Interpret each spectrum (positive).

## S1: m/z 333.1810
165.0545 ... 100 "C9H9O3+"
166.0578 ... 91
Result: [M+H]+ of C18H24N2O4, probably Isoxaben, CCC(C)(CC)c1cc(NC(=O)c2c(OC)cccc2OC)on1. Retention 9.3 min.
Possible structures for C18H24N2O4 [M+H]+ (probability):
- Isoxaben, CCC(C)(CC)c1cc(NC(=O)c2c(OC)cccc2OC)on1 (0.85)
- none of these (0.15)

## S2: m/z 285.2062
253.1796 ... 100 "C15H25O3+"
235.1689 ... 46 "C15H23O2+"
225.1845 ... 41 "C14H25O2+"
225.1270 ... 35
57.0333 ... 25 "C3H5O+"
135.1165 ... 22 "C10H15+"
81.0695 ... 21 "C6H9+"
95.0852 ... 21 "C7H11+"
183.1165 ... 21 "C14H15+"
93.0696 ... 20 "C7H9+"
211.1115 ... 19
133.1009 ... 19 "C10H13+"
243.1378 ... 18
197.1322 ... 18 "C15H17+"
119.0852 ... 18 "C9H11+"
95.0488 ... 17 "C6H7O+"
69.0696 ... 16 "C5H9+"
225.1636 ... 16
211.1479 ... 16
169.1009 ... 15 "C13H13+"
107.0852 ... 15 "C8H11+"
189.1634 ... 14 "C14H21+"
267.1378 ... 13
121.1008 ... 13 "C9H13+"
225.0906 ... 13
157.1009 ... 12
257.1534 ... 12
109.1009 ... 12 "C8H13+"
145.1008 ... 12 "C11H13+"
171.1164 ... 11 "C13H15+"
83.0852 ... 11 "C6H11+"
253.1220 ... 11
123.0801 ... 11 "C8H11O+"
97.0645 ... 11 "C6H9O+"
267.1741 ... 10
239.1427 ... 10
Result: C16H29O4+; most likely C16H28O4 as [M+H]+. No structure assigned. Retention 9.4 min.

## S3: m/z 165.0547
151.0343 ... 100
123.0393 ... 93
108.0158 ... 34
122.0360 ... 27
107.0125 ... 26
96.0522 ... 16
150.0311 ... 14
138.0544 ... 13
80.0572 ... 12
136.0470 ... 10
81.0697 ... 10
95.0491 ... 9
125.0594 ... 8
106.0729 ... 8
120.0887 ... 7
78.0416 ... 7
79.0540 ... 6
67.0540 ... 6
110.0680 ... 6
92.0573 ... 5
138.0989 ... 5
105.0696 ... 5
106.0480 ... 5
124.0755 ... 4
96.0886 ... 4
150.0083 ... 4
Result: Ion formula C9H9O3+; adduct and structure open. Some main peaks are unassigned, so the spectrum may be mixed. Retention 9.3 min.

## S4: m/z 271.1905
221.1533 ... 100 "C14H21O2+"
211.1115 ... 92
193.1585 ... 80 "C13H21O+"
211.1478 ... 68
119.0852 ... 60 "C9H11+"
183.1166 ... 60 "C14H15+"
197.1322 ... 56
175.1478 ... 55 "C13H19+"
197.0958 ... 50
169.1009 ... 50 "C13H13+"
95.0852 ... 48 "C7H11+"
81.0695 ... 43 "C6H9+"
109.1009 ... 40 "C8H13+"
107.0852 ... 36 "C8H11+"
133.1009 ... 35 "C10H13+"
155.0852 ... 34 "C12H11+"
105.0696 ... 34 "C8H9+"
239.1065 ... 32
243.1377 ... 31
69.0695 ... 30 "C5H9+"
157.1008 ... 30 "C12H13+"
203.1428 ... 30 "C14H19O+"
225.1634 ... 29
93.0695 ... 29 "C7H9+"
229.1221 ... 27
143.0852 ... 27 "C11H11+"
197.1434 ... 26
171.1166 ... 25 "C13H15+"
215.1066 ... 25
123.0801 ... 25 "C8H11O+"
253.1584 ... 25
137.0958 ... 25 "C9H13O+"
161.0958 ... 25
145.1008 ... 24 "C11H13+"
159.1165 ... 24 "C12H15+"
225.1270 ... 24
Result: C15H27O4+; most likely C15H26O4 as [M+H]+. No structure assigned. Retention 9.4 min.

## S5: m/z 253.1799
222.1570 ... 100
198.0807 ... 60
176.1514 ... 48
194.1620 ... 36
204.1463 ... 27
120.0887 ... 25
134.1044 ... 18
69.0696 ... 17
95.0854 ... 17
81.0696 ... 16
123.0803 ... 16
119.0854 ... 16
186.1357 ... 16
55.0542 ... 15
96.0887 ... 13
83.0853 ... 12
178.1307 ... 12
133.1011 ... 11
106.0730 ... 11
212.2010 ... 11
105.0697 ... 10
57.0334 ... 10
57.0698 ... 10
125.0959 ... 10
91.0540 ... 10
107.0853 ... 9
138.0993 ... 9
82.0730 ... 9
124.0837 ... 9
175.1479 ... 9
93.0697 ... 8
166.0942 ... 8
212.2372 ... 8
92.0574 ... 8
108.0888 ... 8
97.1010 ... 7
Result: Ion formula C15H25O3+; adduct and structure open. A better scan would help confirm this. Some main peaks are unassigned, so the spectrum may be mixed. Retention 9.3 min.

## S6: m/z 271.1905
221.1533 ... 100 "C14H21O2+"
239.1638 ... 35 "C14H23O3+"
175.1479 ... 26 "C13H19+"
193.1585 ... 17 "C13H21O+"
203.1429 ... 16 "C14H19O+"
123.0803 ... 15 "C8H11O+"
185.1323 ... 15 "C14H17+"
95.0854 ... 12 "C7H11+"
119.0854 ... 12 "C9H11+"
257.1744 ... 11 "C14H25O4+"
133.1011 ... 11 "C10H13+"
137.0959 ... 9 "C9H13O+"
81.0697 ... 9 "C6H9+"
109.1011 ... 8 "C8H13+"
93.0697 ... 6 "C7H9+"
107.0854 ... 5 "C8H11+"
69.0697 ... 5 "C5H9+"
121.1010 ... 5 "C9H13+"
161.1323 ... 5 "C12H17+"
83.0853 ... 5 "C6H11+"
135.1167 ... 4 "C10H15+"
105.0698 ... 4 "C8H9+"
97.0646 ... 4 "C6H9O+"
Result: Tentatively the lipid FA 14:2;O2 methyl ester (C15H26O4, [M+H]+). Retention 9.3 min.

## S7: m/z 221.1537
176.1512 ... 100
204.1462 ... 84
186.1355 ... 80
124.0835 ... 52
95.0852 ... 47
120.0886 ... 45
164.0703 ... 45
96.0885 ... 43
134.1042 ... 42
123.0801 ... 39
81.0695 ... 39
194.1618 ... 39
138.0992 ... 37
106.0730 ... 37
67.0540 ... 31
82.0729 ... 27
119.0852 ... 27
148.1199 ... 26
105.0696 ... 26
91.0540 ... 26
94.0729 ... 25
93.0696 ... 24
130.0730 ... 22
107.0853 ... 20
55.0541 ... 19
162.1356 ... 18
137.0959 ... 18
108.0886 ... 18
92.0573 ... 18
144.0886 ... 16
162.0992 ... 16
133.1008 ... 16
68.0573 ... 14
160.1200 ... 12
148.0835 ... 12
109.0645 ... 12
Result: Ion formula C14H21O2+; adduct and structure open. A better scan would help confirm this. Some main peaks are unassigned, so the spectrum may be mixed. Retention 9.4 min.

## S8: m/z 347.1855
347.1830 ... 100 "precursor"
287.1625 ... 41
315.1570 ... 36
255.1364 ... 28 "C17H19O2+"
329.1729 ... 25
269.1521 ... 24 "C18H21O2+"
227.1417 ... 23 "C16H19O+"
227.1053 ... 23 "C15H15O2+"
273.1468 ... 21
241.1209 ... 21 "C16H17O2+"
287.1259 ... 20
95.0849 ... 19 "C7H11+"
199.1105 ... 19 "C14H15O+"
185.1314 ... 19 "C14H17+"
107.0849 ... 18 "C8H11+"
81.0693 ... 18 "C6H9+"
171.1158 ... 18 "C13H15+"
213.1262 ... 18 "C15H17O+"
157.1003 ... 18 "C12H13+"
301.1413 ... 17
301.1779 ... 16
185.0950 ... 16 "C13H13O+"
119.0848 ... 16 "C9H11+"
315.1932 ... 15
329.2091 ... 15
173.0951 ... 15 "C12H13O+"
133.1004 ... 15 "C10H13+"
159.1159 ... 15 "C12H15+"
297.1467 ... 15
241.1572 ... 15 "C17H21O+"
93.0693 ... 14 "C7H9+"
121.1005 ... 14 "C9H13+"
109.1005 ... 14 "C8H13+"
145.1003 ... 14 "C11H13+"
187.1106 ... 14 "C13H15O+"
213.0898 ... 14 "C14H13O2+"
Result: Ion formula C20H27O5+; adduct and structure open. Retention 9.4 min.

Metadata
Mass spectrometer: Orbitrap Fusion Lumos
Material: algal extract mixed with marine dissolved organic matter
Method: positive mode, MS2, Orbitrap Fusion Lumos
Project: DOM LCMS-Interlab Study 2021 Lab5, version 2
